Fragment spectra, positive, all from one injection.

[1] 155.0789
55.0518 3%
57.0440 3%
58.0281 7% "C2H4NO+ (C5H7NO lost)"
70.0654 100% "C4H8N+ (C3H3NO2 lost)"
71.0661 2%
82.0643 28% "C5H8N+ (C2H3NO2 lost)"
85.0417 2%
97.9640 3%
98.0600 3%
99.0908 10% "C5H11N2+ (C2O2 lost)"
111.0627 6%
113.0338 2%
127.0868 27% "C6H11N2O+ (CO lost)"
128.0904 5%
155.0816 31% "C7H11N2O2+ precursor"
Interpretation: Likely Cyclo-prolylglycine, O=C1NCC(=O)N2CCCC12 or a close isomer (C7H10N2O2, [M+H]+). Class: Carboxylic acids and derivatives. Elutes at 30 s.
Structure candidates for C7H10N2O2 [M+H]+, most likely first: Cyclo-prolylglycine, O=C1NCC(=O)N2CCCC12, p=0.89; none of these, p=0.11

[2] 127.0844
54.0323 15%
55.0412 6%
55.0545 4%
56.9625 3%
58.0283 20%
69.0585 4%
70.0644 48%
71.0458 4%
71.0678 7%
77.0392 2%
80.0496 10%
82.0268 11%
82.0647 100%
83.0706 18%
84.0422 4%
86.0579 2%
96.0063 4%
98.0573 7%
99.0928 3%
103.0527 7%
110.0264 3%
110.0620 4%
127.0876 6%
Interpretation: Neutral losses: C2H7N to 82.0268. Fragments with one fitting formula: 70.0644 C4H8N+, 58.0283 C2H4NO+, 54.0323 C3H4N+. Possible markers: 70.0644 (proline immonium). Formula: undetermined. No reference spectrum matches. Elutes at 30 s.

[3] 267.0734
85.0236 3%
123.0280 4%
136.0626 4%
137.0524 8%
149.9914 5%
176.0541 27%
177.0586 8%
179.0652 6%
183.0432 6% "C7H12NaO2S+ (C3H4N2O lost)"
195.0559 13% "C7H12N2NaOS+ (C3H4O2 lost)"
199.0626 11%
203.0793 82% "C9H12N2NaO2+ (CH4OS lost)"
204.0820 27%
205.0835 13%
207.0723 8% "C8H12N2NaO3+ (C2H4S lost)"
209.9938 4%
221.0694 9% "C9H14N2NaOS+ (CH2O2 lost)"
223.0092 3%
223.0514 13%
223.0650 6%
224.0506 10%
225.9740 5%
236.9316 7%
239.0922 3%
242.0964 3%
251.0970 6%
254.0427 10%
267.0743 100% "C10H16N2NaO3S+ precursor"
Interpretation: Ion formula probably C10H16N2NaO3S+. This scan alone may not settle the call. Elutes at 31 s.
Structure candidates for C10H16N2O3S [M+Na]+, most likely first: Cyclo(L-Pro-OMet), C[S+]([O-])CCC1NC(=O)C2CCCN2C1=O, p=0.22; none of these, p=0.78

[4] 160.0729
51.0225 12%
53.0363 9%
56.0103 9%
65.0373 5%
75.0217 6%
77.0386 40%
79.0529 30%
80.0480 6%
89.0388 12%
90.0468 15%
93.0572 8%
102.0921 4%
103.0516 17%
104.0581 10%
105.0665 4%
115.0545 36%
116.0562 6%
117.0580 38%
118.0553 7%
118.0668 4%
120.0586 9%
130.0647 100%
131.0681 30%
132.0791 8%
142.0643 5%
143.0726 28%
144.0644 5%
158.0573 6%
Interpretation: Ion formula C8H11NNaO+; adduct and structure open. This ion alone may not settle the call. Elutes at 32 s.

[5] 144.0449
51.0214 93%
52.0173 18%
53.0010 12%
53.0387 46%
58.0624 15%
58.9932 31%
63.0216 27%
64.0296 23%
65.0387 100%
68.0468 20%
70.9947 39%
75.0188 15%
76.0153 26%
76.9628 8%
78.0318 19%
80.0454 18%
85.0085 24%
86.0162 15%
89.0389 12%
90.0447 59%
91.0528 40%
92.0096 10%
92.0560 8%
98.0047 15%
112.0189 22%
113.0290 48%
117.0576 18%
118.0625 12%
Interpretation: Ion formula probably C9H6NO+. This spectrum alone may not be enough to confirm it. Elutes at 39 s.

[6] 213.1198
55.0549 18% "C4H7+"
68.0496 31% "C4H6N+"
69.0513 8%
72.0806 67% "C4H10N+"
83.0612 8% "C4H7N2+"
86.0597 100% "C4H8NO+"
96.0399 3%
100.0770 22% "C5H10NO+"
110.0544 5%
110.0999 5%
114.0543 13% "C5H8NO2+ (C5H9NO lost)"
114.0935 7%
115.0590 10%
122.0961 47% "C8H12N+ (C2H5NO3 lost)"
131.0562 7%
139.1224 49% "C8H15N2+ (C2H2O3 lost)"
140.1033 9%
157.1365 20%
168.1151 5%
170.0703 13%
172.1137 4%
185.1255 54%
186.1280 17%
196.1059 7%
197.1008 3%
198.0612 12%
211.1176 5%
213.1221 62%
Interpretation: Ion C10H17N2O3+, likely [M+H]+ of C10H16N2O3; structure open. Class: Carboxylic acids and derivatives. Elutes at 42 s.

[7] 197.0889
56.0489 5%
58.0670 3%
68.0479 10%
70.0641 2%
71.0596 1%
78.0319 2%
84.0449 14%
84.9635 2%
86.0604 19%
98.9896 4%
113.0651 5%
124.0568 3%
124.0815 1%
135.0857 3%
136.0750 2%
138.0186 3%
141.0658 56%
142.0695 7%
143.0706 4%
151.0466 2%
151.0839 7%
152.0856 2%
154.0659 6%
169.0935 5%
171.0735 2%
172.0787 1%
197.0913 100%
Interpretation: Neutral losses: CH2O2 to 151.0839, C5H7NO3 to 68.0479. Fragments with one fitting formula: 86.0604 C4H8NO+, 84.0449 C4H6NO+, 56.0489 C3H6N+. Possible markers: 84.0449 (glutamate or glutamine fragment). Formula: undetermined. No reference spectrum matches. Elutes at 42 s.

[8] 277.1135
68.0488 38% "C4H6N+"
77.0357 6%
83.0877 13%
84.0787 10%
86.0601 88% "C4H8NO+"
87.0604 19%
91.0520 9%
104.1042 18%
107.0504 100% "C7H7O+"
108.0562 7%
114.0539 8% "C5H8NO2+"
136.0739 83% "C8H10NO+"
137.0797 25%
147.0434 8% "C9H7O2+"
150.8915 8%
154.1088 12%
171.0737 18%
186.0868 3%
191.0772 3%
192.9026 7%
197.1045 5%
205.0421 11%
218.9911 9%
249.1208 7% "C13H17N2O3+ (CO lost)"
259.1090 14% "C14H15N2O3+ (H2O lost)"
262.0345 3%
277.1160 21% "C14H17N2O4+ precursor"
Interpretation: Tentatively cyclo(3-Hydroxy-Pro-Tyr), O=C1NC(Cc2ccc(O)cc2)C(=O)N2CC(O)CC12 or a related isomer (C14H16N2O4, [M+H]+). Class: Carboxylic acids and derivatives. Elutes at 48 s.
Structure candidates for C14H16N2O4 [M+H]+, most likely first: cyclo(3-Hydroxy-Pro-Tyr), O=C1NC(Cc2ccc(O)cc2)C(=O)N2CC(O)CC12, p=0.66; none of these, p=0.34

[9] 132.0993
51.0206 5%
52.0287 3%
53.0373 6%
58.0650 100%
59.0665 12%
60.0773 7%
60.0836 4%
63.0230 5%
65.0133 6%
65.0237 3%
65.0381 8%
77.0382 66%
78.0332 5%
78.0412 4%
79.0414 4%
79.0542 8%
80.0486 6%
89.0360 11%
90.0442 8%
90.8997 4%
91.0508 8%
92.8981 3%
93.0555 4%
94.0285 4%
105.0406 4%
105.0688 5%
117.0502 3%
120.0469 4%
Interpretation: Fragments with one fitting formula: 58.0650 C3H8N+. Formula: undetermined. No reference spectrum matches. Elutes at 50 s.

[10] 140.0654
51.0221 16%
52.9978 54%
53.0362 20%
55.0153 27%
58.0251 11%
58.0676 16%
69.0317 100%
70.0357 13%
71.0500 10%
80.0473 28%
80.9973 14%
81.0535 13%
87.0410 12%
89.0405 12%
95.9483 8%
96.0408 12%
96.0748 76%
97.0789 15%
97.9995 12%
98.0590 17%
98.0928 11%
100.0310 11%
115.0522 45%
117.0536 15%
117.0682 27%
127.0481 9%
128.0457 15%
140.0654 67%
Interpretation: Neutral losses: CO2 to 96.0748. Formula: undetermined. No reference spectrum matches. Elutes at 51 s.

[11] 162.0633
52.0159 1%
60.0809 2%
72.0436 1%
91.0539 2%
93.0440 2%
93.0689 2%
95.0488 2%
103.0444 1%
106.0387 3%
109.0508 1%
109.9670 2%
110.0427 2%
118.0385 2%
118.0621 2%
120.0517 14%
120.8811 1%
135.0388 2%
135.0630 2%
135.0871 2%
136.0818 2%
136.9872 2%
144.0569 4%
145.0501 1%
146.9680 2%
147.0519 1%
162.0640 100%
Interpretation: Fragments with one fitting formula: 72.0436 C3H6NO+. Formula: undetermined. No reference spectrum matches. Elutes at 52 s.

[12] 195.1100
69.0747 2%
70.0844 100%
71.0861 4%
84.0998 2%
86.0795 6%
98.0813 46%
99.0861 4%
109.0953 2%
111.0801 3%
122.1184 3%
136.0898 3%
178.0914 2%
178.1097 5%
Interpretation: Ion formula probably C10H15N2O2+. This scan alone may not settle the call. Much of the strong signal is not assigned to this ion. Elutes at 53 s.

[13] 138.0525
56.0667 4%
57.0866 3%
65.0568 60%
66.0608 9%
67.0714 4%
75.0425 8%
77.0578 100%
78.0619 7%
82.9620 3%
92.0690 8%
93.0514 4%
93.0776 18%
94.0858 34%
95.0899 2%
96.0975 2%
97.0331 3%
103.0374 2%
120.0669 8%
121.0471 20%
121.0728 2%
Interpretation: Fragments with one fitting formula: 75.0425 C3H7O2+. Formula: undetermined. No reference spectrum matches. Elutes at 53 s.

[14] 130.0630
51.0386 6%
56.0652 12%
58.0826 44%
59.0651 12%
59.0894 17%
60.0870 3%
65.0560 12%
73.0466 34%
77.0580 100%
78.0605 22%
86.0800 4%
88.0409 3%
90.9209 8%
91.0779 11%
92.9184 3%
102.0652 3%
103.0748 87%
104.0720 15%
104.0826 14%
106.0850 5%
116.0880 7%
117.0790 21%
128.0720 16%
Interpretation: Formula: undetermined. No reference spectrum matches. Elutes at 54 s.

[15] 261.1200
68.0508 17% "C4H6N+"
70.0647 100% "C4H8N+"
77.0376 6% "C6H5+"
86.0581 9% "C4H8NO+"
91.0519 10%
98.0568 18%
99.0492 6%
105.9934 5%
107.0481 33% "C7H7O+"
108.0463 9%
113.0697 15% "C5H9N2O+"
119.0455 12% "C3H7N2O3+"
120.0796 14% "C8H10N+"
121.0800 7%
122.0646 6%
125.0730 6%
127.0356 7%
129.0725 5%
136.0722 84%
147.0392 6%
153.0661 6% "C7H9N2O2+"
154.0725 18%
155.0784 27%
197.0971 4%
201.9869 7%
215.1154 6% "C13H15N2O+ (CH2O2 lost)"
227.1386 6%
261.1176 21%
Interpretation: Tentatively cyclo(tyrosyl-prolyl), O=C1NC(Cc2ccc(O)cc2)C(=O)N2CCCC12 or a related isomer (C14H16N2O3, [M+H]+). Elutes at 59 s.
Structure candidates for C14H16N2O3 [M+H]+, most likely first: cyclo(tyrosyl-prolyl), O=C1NC(Cc2ccc(O)cc2)C(=O)N2CCCC12, p=0.63; none of these, p=0.37

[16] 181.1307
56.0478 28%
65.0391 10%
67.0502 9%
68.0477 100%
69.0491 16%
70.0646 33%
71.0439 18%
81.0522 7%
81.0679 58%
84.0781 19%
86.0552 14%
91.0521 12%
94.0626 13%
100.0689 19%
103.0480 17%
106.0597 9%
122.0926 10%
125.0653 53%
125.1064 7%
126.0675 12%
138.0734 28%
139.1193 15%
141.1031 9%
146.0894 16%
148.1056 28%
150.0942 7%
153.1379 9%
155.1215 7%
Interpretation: Neutral losses: C2H2O to 139.1193. Fragments with one fitting formula: 70.0646 C4H8N+, 56.0478 C3H6N+. Possible markers: 70.0646 (proline immonium). Formula: undetermined. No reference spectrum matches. Elutes at 59 s.

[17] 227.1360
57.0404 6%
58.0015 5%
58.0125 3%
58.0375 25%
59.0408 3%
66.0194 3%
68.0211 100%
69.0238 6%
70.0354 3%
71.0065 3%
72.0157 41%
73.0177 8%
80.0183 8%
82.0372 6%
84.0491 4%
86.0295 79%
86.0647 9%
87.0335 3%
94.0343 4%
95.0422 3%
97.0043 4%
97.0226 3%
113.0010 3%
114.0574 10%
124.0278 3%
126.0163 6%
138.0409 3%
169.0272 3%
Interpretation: Ion formula probably C11H19N2O3+. This scan alone may not settle the call. Much of the strong signal is not assigned to this ion. Elutes at 61 s.

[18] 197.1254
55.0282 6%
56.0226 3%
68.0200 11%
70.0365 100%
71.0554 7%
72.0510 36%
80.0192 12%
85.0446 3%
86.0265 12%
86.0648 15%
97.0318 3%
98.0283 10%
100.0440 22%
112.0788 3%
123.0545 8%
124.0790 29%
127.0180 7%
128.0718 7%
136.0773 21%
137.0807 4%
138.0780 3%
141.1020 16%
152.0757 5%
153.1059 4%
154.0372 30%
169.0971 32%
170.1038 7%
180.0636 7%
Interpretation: Formula: undetermined. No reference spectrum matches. Elutes at 61 s.

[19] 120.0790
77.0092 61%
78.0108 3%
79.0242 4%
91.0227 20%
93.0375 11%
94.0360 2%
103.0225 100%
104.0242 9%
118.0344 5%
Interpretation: Ion formula probably C8H10N+. This scan alone may not settle the call. Much of the strong signal is not assigned to this ion. Elutes at 65 s.

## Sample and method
Organism: Antarctic bacteria
Acquired on: Agilent QTOF
Medium: YEME
Treatment: sodium nitroprusside (SNP)
Title: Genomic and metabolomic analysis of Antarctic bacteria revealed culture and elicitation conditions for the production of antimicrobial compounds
Tags: Metabolome, Antarctic, Bacteria
